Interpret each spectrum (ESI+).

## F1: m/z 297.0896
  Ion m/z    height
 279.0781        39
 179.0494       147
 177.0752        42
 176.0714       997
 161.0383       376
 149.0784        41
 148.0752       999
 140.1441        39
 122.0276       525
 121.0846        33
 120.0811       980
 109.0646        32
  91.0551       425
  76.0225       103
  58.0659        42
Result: Likely formula C13H16N2O4S ([M+H]+, ion C13H17N2O4S+). tR 609 s. Energy setting: 30.
Peaks: 179.0494: C5H11N2O3S+; 176.0714: C10H10NO2+; 122.0276: C3H8NO2S+; 120.0811: C8H10N+; 91.0551: C7H7+; 76.0225: C2H6NS+; 58.0659: C3H8N+
Possible structures for C13H16N2O4S [M+H]+ (probability): O=C(Cc1ccccc1)NCC(=O)NC(CS)C(=O)O (in silico) 0.22; something else 0.78

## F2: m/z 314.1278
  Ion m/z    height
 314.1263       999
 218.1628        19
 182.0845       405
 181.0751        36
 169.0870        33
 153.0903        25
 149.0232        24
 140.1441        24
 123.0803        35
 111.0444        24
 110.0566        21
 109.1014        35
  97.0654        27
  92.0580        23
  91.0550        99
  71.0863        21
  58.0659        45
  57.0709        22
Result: Fragments with one fitting formula: 169.0870 C9H13O3+, 140.1441 C9H18N+, 111.0444 C6H7O2+, 109.1014 C8H13+, 97.0654 C6H9O+, 91.0550 C7H7+, 71.0863 C5H11+, 58.0659 C3H8N+. Commonly read as 91.0550 (benzyl or tropylium), though other structures fit. tR 614 s. Energy setting: 30.

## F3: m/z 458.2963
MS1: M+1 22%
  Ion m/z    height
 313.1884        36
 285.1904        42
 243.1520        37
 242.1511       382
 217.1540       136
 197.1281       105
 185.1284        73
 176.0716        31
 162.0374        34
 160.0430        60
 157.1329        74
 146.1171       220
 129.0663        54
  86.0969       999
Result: Fragments with one fitting formula: 129.0663 C5H9N2O2+, 86.0969 C5H12N+. Ranked ion formulas (unconfirmed): C21H40N5O6+, score 0.13. tR 622 s. Energy setting: 30.

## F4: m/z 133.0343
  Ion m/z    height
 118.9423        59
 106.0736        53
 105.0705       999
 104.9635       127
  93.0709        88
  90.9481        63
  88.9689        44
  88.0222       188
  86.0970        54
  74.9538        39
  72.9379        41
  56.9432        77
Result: No confident match or formula. tR 622 s. Energy setting: 30.

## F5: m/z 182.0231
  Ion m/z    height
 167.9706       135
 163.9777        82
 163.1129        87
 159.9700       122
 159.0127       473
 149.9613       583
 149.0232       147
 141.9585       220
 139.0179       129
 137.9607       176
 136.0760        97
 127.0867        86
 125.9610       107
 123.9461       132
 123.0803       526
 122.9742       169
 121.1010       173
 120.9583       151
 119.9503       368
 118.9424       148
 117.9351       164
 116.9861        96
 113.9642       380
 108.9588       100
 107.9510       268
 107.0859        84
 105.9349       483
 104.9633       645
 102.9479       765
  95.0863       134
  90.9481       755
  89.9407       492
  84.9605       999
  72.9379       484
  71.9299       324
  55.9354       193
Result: Reads as inorganic or metal-containing ion. tR 641 s. Energy setting: 30.

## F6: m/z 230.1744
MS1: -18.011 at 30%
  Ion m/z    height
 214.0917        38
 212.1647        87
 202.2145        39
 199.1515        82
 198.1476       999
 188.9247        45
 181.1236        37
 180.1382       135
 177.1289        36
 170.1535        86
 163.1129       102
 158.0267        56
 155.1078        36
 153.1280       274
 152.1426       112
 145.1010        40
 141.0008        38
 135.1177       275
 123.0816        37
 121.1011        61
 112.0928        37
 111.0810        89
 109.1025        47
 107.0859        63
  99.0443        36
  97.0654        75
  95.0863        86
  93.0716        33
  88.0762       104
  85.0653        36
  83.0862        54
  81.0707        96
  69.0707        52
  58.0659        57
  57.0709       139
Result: Likely formula C12H23NO3 ([M+H]+, ion C12H24NO3+). tR 645 s. Energy setting: 30.

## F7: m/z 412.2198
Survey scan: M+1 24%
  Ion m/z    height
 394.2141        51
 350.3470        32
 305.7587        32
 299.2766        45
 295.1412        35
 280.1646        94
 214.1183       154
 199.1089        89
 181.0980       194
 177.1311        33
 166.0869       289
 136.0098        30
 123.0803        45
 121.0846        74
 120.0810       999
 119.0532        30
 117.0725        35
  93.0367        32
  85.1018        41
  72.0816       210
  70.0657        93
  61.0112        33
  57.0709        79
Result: Fragments with one fitting formula: 120.0810 C8H10N+, 72.0816 C4H10N+, 70.0657 C4H8N+. Commonly read as 120.0810 (phenylalanine immonium), though other structures fit. tR 659 s. Energy setting: 30.

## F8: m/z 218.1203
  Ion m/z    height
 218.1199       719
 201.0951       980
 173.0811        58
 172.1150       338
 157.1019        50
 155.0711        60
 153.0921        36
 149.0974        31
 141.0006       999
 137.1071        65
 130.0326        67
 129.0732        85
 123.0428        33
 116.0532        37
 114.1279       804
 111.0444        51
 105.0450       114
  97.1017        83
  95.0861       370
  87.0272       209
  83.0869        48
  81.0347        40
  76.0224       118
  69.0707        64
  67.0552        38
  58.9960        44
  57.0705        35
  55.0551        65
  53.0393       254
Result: Neutral losses: NH3 to 201.0951, CH2O2 to 172.1150. Fragments with one fitting formula: 157.1019 C12H13+, 114.1279 C7H16N+, 97.1017 C7H13+, 95.0861 C7H11+, 69.0707 C5H9+, 53.0393 C4H5+. tR 669 s. Energy setting: 30.

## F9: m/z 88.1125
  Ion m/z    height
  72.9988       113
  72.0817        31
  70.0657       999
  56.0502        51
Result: Not annotated. tR 672 s. Energy setting: 30.

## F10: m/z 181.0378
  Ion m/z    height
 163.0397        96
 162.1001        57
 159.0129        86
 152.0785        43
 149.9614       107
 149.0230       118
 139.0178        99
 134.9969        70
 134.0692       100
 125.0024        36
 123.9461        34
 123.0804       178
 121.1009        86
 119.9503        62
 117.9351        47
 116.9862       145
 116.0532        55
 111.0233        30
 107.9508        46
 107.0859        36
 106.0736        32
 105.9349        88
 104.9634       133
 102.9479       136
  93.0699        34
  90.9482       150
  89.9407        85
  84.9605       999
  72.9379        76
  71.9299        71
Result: Reads as metal adduct ion. tR 675 s. Energy setting: 30.

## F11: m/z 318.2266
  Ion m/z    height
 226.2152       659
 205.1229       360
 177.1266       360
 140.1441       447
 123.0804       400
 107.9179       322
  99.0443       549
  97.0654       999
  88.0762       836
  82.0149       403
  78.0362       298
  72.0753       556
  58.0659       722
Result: Tentative composition C16H32NO5+. This spectrum alone may not be enough to confirm it. tR 678 s. Energy setting: 30.
Peaks: 205.1229: C13H17O2+; 123.0804: C8H11O+; 99.0443: C5H7O2+; 97.0654: C6H9O+

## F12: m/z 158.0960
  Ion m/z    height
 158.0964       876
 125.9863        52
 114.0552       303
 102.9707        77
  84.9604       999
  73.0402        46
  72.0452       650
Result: Unassigned. tR 698 s. Energy setting: 30.

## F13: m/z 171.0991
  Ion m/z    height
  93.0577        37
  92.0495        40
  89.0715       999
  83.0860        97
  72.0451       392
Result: Ion formula C12H12N+; adduct and structure open. The selected precursor is its M+1 isotope peak. tR 698 s. Energy setting: 30.

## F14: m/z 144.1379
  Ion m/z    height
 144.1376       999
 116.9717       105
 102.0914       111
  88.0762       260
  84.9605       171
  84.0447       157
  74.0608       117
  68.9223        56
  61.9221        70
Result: Ion formula C8H18NO+; adduct and structure open. A better scan would help confirm this. tR 708 s. Energy setting: 30.

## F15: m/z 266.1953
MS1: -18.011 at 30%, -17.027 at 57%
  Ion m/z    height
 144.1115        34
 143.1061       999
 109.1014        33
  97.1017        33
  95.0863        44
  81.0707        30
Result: Likely formula C12H24O5 ([M+NH4]+, ion C12H28NO5+). tR 709 s. Energy setting: 30.

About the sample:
Source: Homo sapiens
MS platform: Agilent 6545 QTOF
Preparation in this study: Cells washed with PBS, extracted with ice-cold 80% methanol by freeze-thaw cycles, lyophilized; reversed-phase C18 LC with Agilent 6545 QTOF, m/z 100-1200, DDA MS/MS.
This injection: genotype: KDM2B knockdown (shKDM2B); strain: MDA-MB-231; extract: 80% methanol; material: breast cancer cells; chromatography: Reversed phase; Agilent InfityLab Poroshell 120 SB-C18 (100 x 2.1mm, 2.7um)
Project: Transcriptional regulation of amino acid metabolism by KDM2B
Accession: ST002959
